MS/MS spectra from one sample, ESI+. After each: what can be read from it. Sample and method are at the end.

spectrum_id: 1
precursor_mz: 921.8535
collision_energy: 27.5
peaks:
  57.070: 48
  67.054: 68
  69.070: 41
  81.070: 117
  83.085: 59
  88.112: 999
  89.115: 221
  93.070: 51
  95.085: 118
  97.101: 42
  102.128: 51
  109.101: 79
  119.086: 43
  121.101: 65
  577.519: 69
By mass alone: 121.101 C9H13+, 109.101 C8H13+, 102.128 C6H16N+, 95.085 C7H11+, 93.070 C7H9+, 88.112 C5H14N+, 83.085 C6H11+, 81.070 C6H9+, 67.054 C5H7+. Retention time: 24.3 min.

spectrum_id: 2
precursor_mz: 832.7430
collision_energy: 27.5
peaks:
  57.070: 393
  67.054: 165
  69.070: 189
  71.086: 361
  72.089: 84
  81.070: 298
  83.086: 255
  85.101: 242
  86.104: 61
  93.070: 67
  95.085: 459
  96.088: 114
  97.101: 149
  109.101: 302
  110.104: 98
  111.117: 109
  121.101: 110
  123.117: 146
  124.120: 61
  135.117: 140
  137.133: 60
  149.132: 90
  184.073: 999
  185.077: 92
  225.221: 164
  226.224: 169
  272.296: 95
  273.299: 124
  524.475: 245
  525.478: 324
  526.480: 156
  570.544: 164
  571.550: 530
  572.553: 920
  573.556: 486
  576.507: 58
By mass alone: 149.132 C11H17+, 137.133 C10H17+, 135.117 C10H15+, 123.117 C9H15+, 121.101 C9H13+, 111.117 C8H15+, 109.101 C8H13+, 97.101 C7H13+, 95.085 C7H11+, 93.070 C7H9+, 85.101 C6H13+, 83.086 C6H11+, 81.070 C6H9+, 71.086 C5H11+, 69.070 C5H9+, 67.054 C5H7+, 57.070 C4H9+. The spectrum may be mixed. Retention time: 24.3 min.

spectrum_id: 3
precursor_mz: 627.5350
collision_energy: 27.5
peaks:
  55.055: 147  # C4H7+
  57.070: 226  # C4H9+
  67.054: 637  # C5H7+
  69.070: 295  # C5H9+
  71.086: 137  # C5H11+
  79.054: 190  # C6H7+
  81.070: 804  # C6H9+
  83.085: 328  # C6H11+
  85.101: 150  # C6H13+
  91.054: 167  # C7H7+
  93.070: 336  # C7H9+
  95.085: 999  # C7H11+
  97.065: 49  # C6H9O+
  97.101: 246  # C7H13+
  99.080: 51  # C6H11O+
  105.070: 144  # C8H9+
  107.086: 257  # C8H11+
  109.101: 577  # C8H13+
  111.117: 141  # C8H15+
  119.085: 204  # C9H11+
  121.101: 274  # C9H13+
  123.117: 248  # C9H15+
  131.085: 54  # C10H11+
  133.101: 129  # C10H13+
  135.116: 236  # C10H15+
  137.132: 71  # C10H17+
  145.100: 41  # C11H13+
  147.117: 59  # C11H15+
  149.133: 121  # C11H17+
  151.148: 58  # C11H19+
  163.148: 146  # C12H19+
  175.147: 46  # C13H19+
  177.164: 54  # C13H21+
  263.236: 47  # C18H31O+
  341.305: 171  # C21H41O3+
  627.533: 562  # C41H71O4+ (precursor)
C41H71O4+; most likely C41H72O5 as [M+H-H2O]+. No structure assigned. Likely class: Glycerolipids. Confidence 0.87. Retention time: 24.3 min.

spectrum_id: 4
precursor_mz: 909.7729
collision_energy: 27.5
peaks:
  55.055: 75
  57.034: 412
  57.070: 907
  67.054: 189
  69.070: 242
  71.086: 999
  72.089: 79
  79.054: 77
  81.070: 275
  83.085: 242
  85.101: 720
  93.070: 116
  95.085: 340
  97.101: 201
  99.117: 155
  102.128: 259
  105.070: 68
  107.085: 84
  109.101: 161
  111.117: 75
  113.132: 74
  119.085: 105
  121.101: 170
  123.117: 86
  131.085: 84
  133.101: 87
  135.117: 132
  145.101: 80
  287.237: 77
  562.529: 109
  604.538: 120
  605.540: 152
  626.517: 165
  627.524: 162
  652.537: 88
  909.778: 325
By mass alone: 145.101 C11H13+, 135.117 C10H15+, 133.101 C10H13+, 131.085 C10H11+, 123.117 C9H15+, 121.101 C9H13+, 119.085 C9H11+, 113.132 C8H17+, 111.117 C8H15+, 109.101 C8H13+, 107.085 C8H11+, 105.070 C8H9+, 102.128 C6H16N+, 99.117 C7H15+, 97.101 C7H13+, 95.085 C7H11+, 93.070 C7H9+, 85.101 C6H13+, 83.085 C6H11+, 81.070 C6H9+, 79.054 C6H7+, 71.086 C5H11+, 69.070 C5H9+, 67.054 C5H7+, 57.070 C4H9+, 57.034 C3H5O+, 55.055 C4H7+. The spectrum may be mixed. Retention time: 24.5 min.

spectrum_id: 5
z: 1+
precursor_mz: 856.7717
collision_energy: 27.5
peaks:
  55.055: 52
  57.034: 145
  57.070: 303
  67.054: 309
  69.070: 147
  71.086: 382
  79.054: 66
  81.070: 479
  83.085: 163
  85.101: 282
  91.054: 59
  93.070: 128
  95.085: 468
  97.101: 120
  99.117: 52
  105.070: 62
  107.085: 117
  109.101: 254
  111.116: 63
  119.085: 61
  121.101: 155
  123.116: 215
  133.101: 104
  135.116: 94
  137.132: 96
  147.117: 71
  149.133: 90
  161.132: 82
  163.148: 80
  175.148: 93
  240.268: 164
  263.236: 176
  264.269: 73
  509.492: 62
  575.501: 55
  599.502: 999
By mass alone: 163.148 C12H19+, 161.132 C12H17+, 149.133 C11H17+, 147.117 C11H15+, 137.132 C10H17+, 135.116 C10H15+, 133.101 C10H13+, 123.116 C9H15+, 121.101 C9H13+, 119.085 C9H11+, 111.116 C8H15+, 109.101 C8H13+, 107.085 C8H11+, 105.070 C8H9+, 99.117 C7H15+, 97.101 C7H13+, 95.085 C7H11+, 93.070 C7H9+, 91.054 C7H7+, 85.101 C6H13+, 83.085 C6H11+, 81.070 C6H9+, 79.054 C6H7+, 71.086 C5H11+, 69.070 C5H9+, 67.054 C5H7+, 57.070 C4H9+, 57.034 C3H5O+, 55.055 C4H7+. Retention time: 24.4 min.

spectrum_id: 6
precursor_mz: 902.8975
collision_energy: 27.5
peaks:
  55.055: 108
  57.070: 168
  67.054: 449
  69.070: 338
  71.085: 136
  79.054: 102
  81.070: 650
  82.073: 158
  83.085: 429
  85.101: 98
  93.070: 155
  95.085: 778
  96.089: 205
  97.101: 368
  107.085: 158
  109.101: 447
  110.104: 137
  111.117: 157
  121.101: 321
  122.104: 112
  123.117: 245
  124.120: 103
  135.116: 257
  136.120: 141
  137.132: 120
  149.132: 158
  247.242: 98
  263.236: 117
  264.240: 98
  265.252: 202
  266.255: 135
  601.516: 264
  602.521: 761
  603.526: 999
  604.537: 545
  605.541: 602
By mass alone: 149.132 C11H17+, 137.132 C10H17+, 135.116 C10H15+, 123.117 C9H15+, 121.101 C9H13+, 111.117 C8H15+, 109.101 C8H13+, 107.085 C8H11+, 97.101 C7H13+, 95.085 C7H11+, 93.070 C7H9+, 85.101 C6H13+, 83.085 C6H11+, 81.070 C6H9+, 79.054 C6H7+, 71.085 C5H11+, 69.070 C5H9+, 67.054 C5H7+, 57.070 C4H9+, 55.055 C4H7+. The spectrum may be mixed. Retention time: 24.3 min.

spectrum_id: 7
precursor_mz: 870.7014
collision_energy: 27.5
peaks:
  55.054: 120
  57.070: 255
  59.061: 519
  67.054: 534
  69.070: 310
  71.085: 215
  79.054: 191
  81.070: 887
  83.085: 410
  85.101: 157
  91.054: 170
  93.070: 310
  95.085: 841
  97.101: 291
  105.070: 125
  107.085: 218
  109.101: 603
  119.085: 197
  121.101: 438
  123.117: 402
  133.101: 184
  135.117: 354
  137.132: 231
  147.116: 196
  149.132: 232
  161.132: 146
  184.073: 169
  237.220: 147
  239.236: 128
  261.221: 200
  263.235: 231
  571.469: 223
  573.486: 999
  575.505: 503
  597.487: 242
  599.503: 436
By mass alone: 161.132 C12H17+, 149.132 C11H17+, 147.116 C11H15+, 137.132 C10H17+, 135.117 C10H15+, 133.101 C10H13+, 123.117 C9H15+, 121.101 C9H13+, 119.085 C9H11+, 109.101 C8H13+, 107.085 C8H11+, 105.070 C8H9+, 97.101 C7H13+, 95.085 C7H11+, 93.070 C7H9+, 91.054 C7H7+, 85.101 C6H13+, 83.085 C6H11+, 81.070 C6H9+, 79.054 C6H7+, 71.085 C5H11+, 69.070 C5H9+, 67.054 C5H7+, 59.061 C2H7N2+, 57.070 C4H9+, 55.054 C4H7+. Often a marker: 91.054 (benzyl or tropylium); isomers are possible. Retention time: 24.3 min.

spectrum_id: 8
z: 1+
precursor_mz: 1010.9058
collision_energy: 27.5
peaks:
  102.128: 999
Ion formula probably C65H120NO6+. Confidence 0.68. Retention time: 24.3 min.

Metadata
Acquired on: Thermo Q Exactive Orbitrap
Sample: run type: pooled QC; method: positive mode; genotype: CHCHD10 S55L Het; chromatography: Reversed phase; Imtakt Cadenza CD-C18 (150 x 2.1mm, 3um); treatment: High Fat Diet; material: Heart
Project: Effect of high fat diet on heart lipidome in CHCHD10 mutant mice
